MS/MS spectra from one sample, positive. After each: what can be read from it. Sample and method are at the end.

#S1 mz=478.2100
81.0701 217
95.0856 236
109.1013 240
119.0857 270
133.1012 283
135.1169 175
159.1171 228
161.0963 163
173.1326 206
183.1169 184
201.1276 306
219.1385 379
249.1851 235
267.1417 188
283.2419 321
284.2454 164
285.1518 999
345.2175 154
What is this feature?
Small ions: 173.1326 C13H17+, 159.1171 C12H15+, 135.1169 C10H15+, 133.1012 C10H13+, 119.0857 C9H11+, 109.1013 C8H13+, 95.0856 C7H11+, 81.0701 C6H9+. Tentative formulas, best first: C23H33N3O6P+ (score 0.08, explains 96%). RT 224 s.

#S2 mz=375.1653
75.0266 999
79.0544 335 C6H7+
81.0701 405 C6H9+
85.0285 471 C4H5O2+
91.0542 368 C7H7+
93.0699 323 C7H9+
105.0699 454 C8H9+
117.0698 582 C9H9+
129.0698 488 C10H9+
131.0855 614 C10H11+
143.0856 463 C11H11+
145.1012 426 C11H13+
157.1013 352 C12H13+
159.1169 462 C12H15+
185.1324 544 C14H17+
255.1588 324 C14H23O4+
293.1563 441
311.1669 310
Best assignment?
Likely formula C17H26O9 ([M+H]+, ion C17H27O9+). A better scan would help confirm this. Confidence 0.74. RT 208 s.
Ranked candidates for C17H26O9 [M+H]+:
- COC(=O)C1C(C=C(C)COC2OC(C(=O)O)C(O)C(O)C2O)C1(C)C 0.10
- something else 0.90

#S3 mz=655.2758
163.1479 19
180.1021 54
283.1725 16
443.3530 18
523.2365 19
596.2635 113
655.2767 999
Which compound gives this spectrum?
Best ion formula, uncertain: C36H39N4O8+. RT 255 s.

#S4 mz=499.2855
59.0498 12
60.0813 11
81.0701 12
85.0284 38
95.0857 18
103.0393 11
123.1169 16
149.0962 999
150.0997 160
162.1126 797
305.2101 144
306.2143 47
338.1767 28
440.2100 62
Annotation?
Small ions: 162.1126 C7H16NO3+, 149.0962 C10H13O+. RT 288 s.

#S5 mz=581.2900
81.0701 62 C6H9+
85.0650 50 C5H9O+
95.0858 26
107.0858 43 C8H11+
109.1009 26
126.0220 717 C2H8NO3S+
135.1168 72 C10H15+
147.1170 52 C11H15+
149.1328 52 C11H17+
161.1323 38
162.1123 102 C7H16NO3+
163.1489 44 C12H19+
213.1637 21
323.2736 148 C24H35+
341.2847 190 C24H37O+
447.3485 21
466.2985 999
467.3007 89
What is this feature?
[M+NH4]+ of C26H45NO8S2, probably taurolithocholate sulfate, CC(CCC(=O)NCCS(=O)(=O)O)C1CCC2C3CCC4CC(OS(=O)(=O)O)CCC4(C)C3CCC12C. Class: Steroids and steroid derivatives. Confidence 0.75. RT 267 s.
Ranked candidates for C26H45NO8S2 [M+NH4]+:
- taurolithocholate sulfate, CC(CCC(=O)NCCS(=O)(=O)O)C1CCC2C3CCC4CC(OS(=O)(=O)O)CCC4(C)C3CCC12C 0.75
- something else 0.25

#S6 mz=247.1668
83.0607 23
84.0446 91
85.0285 16
91.0543 122 C7H7+
102.0550 14
124.0870 999 C6H10N3+
125.0904 17
129.0660 82
130.0500 32
130.0655 21
136.0758 135
148.0866 17
165.1134 25
206.1400 15
207.1114 25
247.1680 31 precursor
Which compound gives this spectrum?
Best ion formula, uncertain: C12H19N6+. This spectrum alone may not be enough to confirm it. Confidence 0.75. RT 337 s.

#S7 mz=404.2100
57.0340 17
69.0338 102 C4H5O+
81.0337 19
81.0702 12
83.0494 38
85.0286 25
93.0699 56 C7H9+
105.0699 999 C8H9+
106.0734 28
111.0440 38
119.0494 25
121.0648 438 C8H9O+
122.0681 15
129.0546 74 C6H9O3+
130.0497 14
147.0653 63 C6H11O4+
267.1224 21
387.1807 18
Best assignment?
Best ion formula, uncertain: C19H34NO6S+. Another ion of the same compound would help confirm this. Confidence 0.67. RT 266 s.

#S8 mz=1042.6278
95.0856 34
135.1168 30
141.0182 90 C6H5O4+
147.1169 28
149.1326 23
151.1119 27
159.0290 28
161.1326 31
175.1482 27
257.2264 999 C19H29+
258.2297 63
283.2416 130 C21H31+
301.2521 143 C21H33O+
339.2688 35
414.3005 194 C26H40NO3+
415.3031 22
432.3112 42 C26H42NO4+
433.2592 29
What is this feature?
Likely formula C27H44O9 ([2M+NH4]+, ion C54H92NO18+). Class: Steroids and steroid derivatives. Another ion of the same compound would help confirm this. Confidence 0.84. RT 230 s.

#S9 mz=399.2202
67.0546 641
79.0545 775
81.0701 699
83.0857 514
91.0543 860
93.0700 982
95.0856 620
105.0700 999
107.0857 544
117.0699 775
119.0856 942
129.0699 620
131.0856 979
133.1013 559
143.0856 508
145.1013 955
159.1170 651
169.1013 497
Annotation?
Tentative formulas, best first: C21H35O5S+ (score 0.81, explains 100%). If C21H35O5S+: assigned ions: 169.1013 C13H13+, 159.1170 C12H15+, 145.1013 C11H13+, 143.0856 C11H11+, 133.1013 C10H13+, 131.0856 C10H11+, 129.0699 C10H9+, 119.0856 C9H11+, 117.0699 C9H9+, 107.0857 C8H11+, 105.0700 C8H9+, 95.0856 C7H11+, 93.0700 C7H9+, 91.0543 C7H7+, 83.0857 C6H11+, 81.0701 C6H9+, 79.0545 C6H7+, 67.0546 C5H7+. RT 235 s.

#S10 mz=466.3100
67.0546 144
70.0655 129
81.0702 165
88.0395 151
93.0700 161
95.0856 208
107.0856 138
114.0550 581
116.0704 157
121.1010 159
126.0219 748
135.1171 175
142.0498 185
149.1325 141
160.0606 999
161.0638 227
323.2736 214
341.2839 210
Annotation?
Small ions: 149.1325 C11H17+, 142.0498 C6H8NO3+, 135.1171 C10H15+, 121.1010 C9H13+, 116.0704 C5H10NO2+, 114.0550 C5H8NO2+, 107.0856 C8H11+, 95.0856 C7H11+, 93.0700 C7H9+, 88.0395 C3H6NO2+, 81.0702 C6H9+, 70.0655 C4H8N+, 67.0546 C5H7+. RT 279 s.

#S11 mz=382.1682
60.0813 303 C3H10N+
79.0545 259 C6H7+
81.0701 208 C6H9+
85.0285 999 C4H5O2+
88.0395 124 C3H6NO2+
91.0543 179 C7H7+
93.0700 177 C7H9+
95.0856 295 C7H11+
105.0699 189 C8H9+
107.0856 149 C8H11+
114.0550 364 C5H8NO2+
119.0856 205 C9H11+
133.1012 142 C10H13+
145.1012 186 C11H13+
160.0606 549 C6H10NO4+
161.1326 320 C12H17+
185.1325 211 C14H17+
239.1642 185 C14H23O3+
Annotation?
Best ion formula, uncertain: C19H28NO5S+. Confidence 0.76. RT 203 s.

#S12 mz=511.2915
76.0396 69
81.0701 67 C6H9+
95.0856 67 C7H11+
109.1013 67 C8H13+
111.0805 92 C7H11O+
121.1012 68 C9H13+
135.1168 68 C10H15+
141.0183 137 C6H5O4+
147.0805 331 C10H11O+
187.1119 77 C13H15O+
271.2418 117 C20H31+
281.1898 74 C20H25O+
281.2256 328 C21H29+
299.2004 77 C20H27O2+
299.2361 999 C21H31O+
300.2393 100
317.2472 275 C21H33O2+
335.2188 127
What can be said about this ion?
[M+H]+ of C27H42O9; a weak lead is CC12CCC(OC3OC(C(=O)O)C(O)C(O)C3O)CC1CCC1C2CCC2(C)C(C(=O)CO)CCC12 or something close to it. Class: Steroids and steroid derivatives. Confidence 0.50. RT 243 s.
Ranked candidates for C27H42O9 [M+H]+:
- 17alpha-hydroxypregnanolone glucuronide, CC(=O)C1(O)CCC2C3CCC4CC(OC5OC(C(=O)O)C(O)C(O)C5O)CCC4(C)C3CCC21C 0.18
- CC12CCC(O)CC1CCC1C2CCC2(C)C(C(=O)COC3OC(C(=O)O)C(O)C(O)C3O)CCC12 0.07
- CC12CCC(OC3OC(C(=O)O)C(O)C(O)C3O)CC1CCC1C2CCC2(C)C(C(=O)CO)CCC12 0.04
- something else 0.71

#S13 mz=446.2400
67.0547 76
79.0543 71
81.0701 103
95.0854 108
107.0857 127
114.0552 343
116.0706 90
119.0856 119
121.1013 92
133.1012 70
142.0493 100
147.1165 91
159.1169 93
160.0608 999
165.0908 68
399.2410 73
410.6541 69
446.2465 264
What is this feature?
Small ions: 159.1169 C12H15+, 147.1165 C11H15+, 142.0493 C6H8NO3+, 133.1012 C10H13+, 121.1013 C9H13+, 119.0856 C9H11+, 116.0706 C5H10NO2+, 114.0552 C5H8NO2+, 107.0857 C8H11+, 95.0854 C7H11+, 81.0701 C6H9+, 79.0543 C6H7+, 67.0547 C5H7+. RT 279 s.

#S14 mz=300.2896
57.0704 215 C4H9+
62.0605 252 C2H8NO+
69.0703 321 C5H9+
71.0860 248 C5H11+
81.0701 312 C6H9+
85.0285 967 C4H5O2+
89.0598 999
95.0856 240 C7H11+
97.1012 204 C7H13+
109.1011 174 C8H13+
123.1168 145 C9H15+
133.0860 599
139.1121 186 C9H15O+
177.1122 149
272.2947 835 C17H38NO+ (CO lost)
282.2782 525 C18H36NO+ (H2O lost)
283.1750 382
300.2891 837 precursor
Best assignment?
[M+H]+ of C18H37NO2; a weak lead is Palmitoylethanolamide, CCCCCCCCCCCCCCCC(=O)NCCO or something close to it. Confidence 0.59. RT 338 s.
Ranked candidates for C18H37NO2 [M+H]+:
- Palmitoylethanolamide, CCCCCCCCCCCCCCCC(=O)NCCO 0.27
- something else 0.73

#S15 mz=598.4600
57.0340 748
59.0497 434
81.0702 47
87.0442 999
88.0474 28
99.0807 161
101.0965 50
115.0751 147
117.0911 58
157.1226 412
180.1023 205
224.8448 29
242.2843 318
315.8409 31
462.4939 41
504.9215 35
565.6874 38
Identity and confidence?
Small ions: 157.1226 C9H17O2+, 99.0807 C6H11O+, 87.0442 C4H7O2+, 59.0497 C3H7O+, 57.0340 C3H5O+. Tentative formulas, best first: C34H65NO5P+ (score 0.24, explains 84%); C41H60NO2+ (score 0.14, explains 84%). RT 311 s.

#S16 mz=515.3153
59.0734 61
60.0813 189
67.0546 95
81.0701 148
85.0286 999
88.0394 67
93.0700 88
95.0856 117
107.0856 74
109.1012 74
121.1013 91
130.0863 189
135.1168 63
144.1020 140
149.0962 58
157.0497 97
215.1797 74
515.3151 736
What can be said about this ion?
Small ions: 149.0962 C10H13O+, 144.1020 C7H14NO2+, 135.1168 C10H15+, 130.0863 C6H12NO2+, 121.1013 C9H13+, 109.1012 C8H13+, 107.0856 C8H11+, 95.0856 C7H11+, 93.0700 C7H9+, 88.0394 C3H6NO2+, 85.0286 C4H5O2+, 81.0701 C6H9+, 67.0546 C5H7+, 60.0813 C3H10N+. Often a marker: 85.0286 (the acylcarnitine marker); isomers are possible. Tentative formulas, best first: C26H47N2O6S+ (score 0.48, explains 100%). RT 221 s.

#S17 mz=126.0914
55.0548 128 C4H7+ (C3H5NO lost)
69.0703 40 C5H9+ (C2H3NO lost)
79.0546 70 C6H7+ (CH5NO lost)
81.0338 81 C5H5O+ (C2H7N lost)
81.0704 215 C6H9+ (CH3NO lost)
83.0858 90 C6H11+ (HNCO lost)
84.0446 112 C4H6NO+ (C3H6 lost)
84.0809 35 C5H10N+ (C2H2O lost)
84.9599 282
85.0652 70 C5H9O+ (C2H3N lost)
98.0601 209 C5H8NO+ (C2H4 lost)
99.0442 104
102.9705 77
108.0115 67
108.0809 32 C7H10N+ (H2O lost)
109.0287 70
109.0650 67 C7H9O+ (NH3 lost)
126.0916 999 precursor
What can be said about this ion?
Ion formula C7H12NO+; adduct and structure open. May be an in-source fragment. Confidence 0.94. RT 317 s.

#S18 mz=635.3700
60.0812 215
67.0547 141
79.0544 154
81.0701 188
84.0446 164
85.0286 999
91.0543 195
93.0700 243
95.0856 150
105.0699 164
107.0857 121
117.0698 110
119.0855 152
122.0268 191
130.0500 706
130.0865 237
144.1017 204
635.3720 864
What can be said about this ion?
Small ions: 130.0865 C6H12NO2+, 130.0500 C5H8NO3+, 119.0855 C9H11+, 117.0698 C9H9+, 107.0857 C8H11+, 105.0699 C8H9+, 95.0856 C7H11+, 93.0700 C7H9+, 91.0543 C7H7+, 85.0286 C4H5O2+, 84.0446 C4H6NO+, 81.0701 C6H9+, 79.0544 C6H7+, 67.0547 C5H7+, 60.0812 C3H10N+. Often a marker: 91.0543 (benzyl or tropylium), 85.0286 (the acylcarnitine marker), 84.0446 (glutamate or glutamine fragment); isomers are possible. Tentative formulas, best first: C37H51N2O7+ (score 0.09, explains 95%). RT 292 s.

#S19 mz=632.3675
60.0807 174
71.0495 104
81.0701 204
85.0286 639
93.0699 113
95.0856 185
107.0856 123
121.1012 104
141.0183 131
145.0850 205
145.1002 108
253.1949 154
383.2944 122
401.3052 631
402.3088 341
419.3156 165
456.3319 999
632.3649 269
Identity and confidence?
Small ions: 121.1012 C9H13+, 107.0856 C8H11+, 95.0856 C7H11+, 93.0699 C7H9+, 85.0286 C4H5O2+, 81.0701 C6H9+, 71.0495 C4H7O+, 60.0807 C3H10N+. Often a marker: 85.0286 (the acylcarnitine marker); isomers are possible. RT 208 s.

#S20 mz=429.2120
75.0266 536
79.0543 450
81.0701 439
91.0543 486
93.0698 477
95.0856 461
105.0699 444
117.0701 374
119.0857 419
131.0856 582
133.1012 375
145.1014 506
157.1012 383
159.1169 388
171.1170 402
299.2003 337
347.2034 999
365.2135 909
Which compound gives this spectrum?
Small ions: 171.1170 C13H15+, 159.1169 C12H15+, 157.1012 C12H13+, 145.1014 C11H13+, 133.1012 C10H13+, 131.0856 C10H11+, 119.0857 C9H11+, 117.0701 C9H9+, 105.0699 C8H9+, 95.0856 C7H11+, 93.0698 C7H9+, 91.0543 C7H7+, 81.0701 C6H9+, 79.0543 C6H7+. Often a marker: 91.0543 (benzyl or tropylium); isomers are possible. Tentative formulas, best first: C22H37O4S2+ (score 0.12, explains 100%). RT 268 s.

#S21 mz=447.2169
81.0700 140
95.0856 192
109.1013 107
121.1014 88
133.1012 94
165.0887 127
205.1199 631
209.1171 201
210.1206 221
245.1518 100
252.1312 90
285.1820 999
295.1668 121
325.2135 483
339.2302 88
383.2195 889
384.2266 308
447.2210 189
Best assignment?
Small ions: 133.1012 C10H13+, 121.1014 C9H13+, 109.1013 C8H13+, 95.0856 C7H11+, 81.0700 C6H9+. RT 237 s.

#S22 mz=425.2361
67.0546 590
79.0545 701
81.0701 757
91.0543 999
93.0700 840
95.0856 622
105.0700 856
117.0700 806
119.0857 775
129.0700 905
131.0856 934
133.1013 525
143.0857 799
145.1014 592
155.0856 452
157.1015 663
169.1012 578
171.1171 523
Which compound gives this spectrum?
Small ions: 171.1171 C13H15+, 169.1012 C13H13+, 157.1015 C12H13+, 155.0856 C12H11+, 145.1014 C11H13+, 143.0857 C11H11+, 133.1013 C10H13+, 131.0856 C10H11+, 129.0700 C10H9+, 119.0857 C9H11+, 117.0700 C9H9+, 105.0700 C8H9+, 95.0856 C7H11+, 93.0700 C7H9+, 91.0543 C7H7+, 81.0701 C6H9+, 79.0545 C6H7+, 67.0546 C5H7+. Often a marker: 91.0543 (benzyl or tropylium); isomers are possible. Tentative formulas, best first: C23H37O5S+ (score 0.27, explains 100%); C19H37O10+ (score 0.10, explains 100%). RT 232 s.

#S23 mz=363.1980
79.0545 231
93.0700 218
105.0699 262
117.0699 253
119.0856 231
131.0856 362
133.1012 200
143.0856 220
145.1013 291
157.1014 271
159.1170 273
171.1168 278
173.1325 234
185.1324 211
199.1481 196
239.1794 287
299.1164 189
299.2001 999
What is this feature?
Tentative formulas, best first: C21H31O3S+ (score 0.64, explains 96%). If C21H31O3S+: fragments: 299.2001 C20H27O2+, 239.1794 C18H23+, 199.1481 C15H19+, 185.1324 C14H17+, 173.1325 C13H17+, 171.1168 C13H15+, 159.1170 C12H15+, 157.1014 C12H13+, 145.1013 C11H13+, 143.0856 C11H11+, 133.1012 C10H13+, 131.0856 C10H11+, 119.0856 C9H11+, 117.0699 C9H9+, 105.0699 C8H9+, 93.0700 C7H9+, 79.0545 C6H7+. RT 255 s.

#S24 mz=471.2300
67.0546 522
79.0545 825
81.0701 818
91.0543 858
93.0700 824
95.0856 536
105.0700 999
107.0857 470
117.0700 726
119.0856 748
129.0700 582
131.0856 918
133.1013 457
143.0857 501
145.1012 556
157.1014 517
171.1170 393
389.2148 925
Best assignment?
Small ions: 171.1170 C13H15+, 157.1014 C12H13+, 145.1012 C11H13+, 143.0857 C11H11+, 133.1013 C10H13+, 131.0856 C10H11+, 129.0700 C10H9+, 119.0856 C9H11+, 117.0700 C9H9+, 107.0857 C8H11+, 105.0700 C8H9+, 95.0856 C7H11+, 93.0700 C7H9+, 91.0543 C7H7+, 81.0701 C6H9+, 79.0545 C6H7+, 67.0546 C5H7+. Often a marker: 91.0543 (benzyl or tropylium); isomers are possible. Tentative formulas, best first: C17H35N4O11+ (score 0.25, explains 100%). RT 216 s.

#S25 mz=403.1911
81.0701 51 C6H9+
93.0700 24
95.0857 25
105.0337 51 C7H5O+
105.0701 32
107.0855 28
109.1012 34
117.0699 25
119.0857 25
121.1013 26
133.1012 15
135.1174 22
152.1070 31
165.0913 56 C10H13O2+
197.0809 33
321.1828 207
339.1935 999 C20H28NaO3+ (CH4OS lost)
340.1971 75
Annotation?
Best ion formula, uncertain: C21H32NaO4S+. Confidence 0.69. RT 255 s.

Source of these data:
Species: Homo sapiens
Mass spectrometer: Q Exactive
Clinical group: healthy
Extract: methanol
Material: urine
Method: C18 positive ESI, Q Exactive
Data set: Amerindians UrbanizationGradient
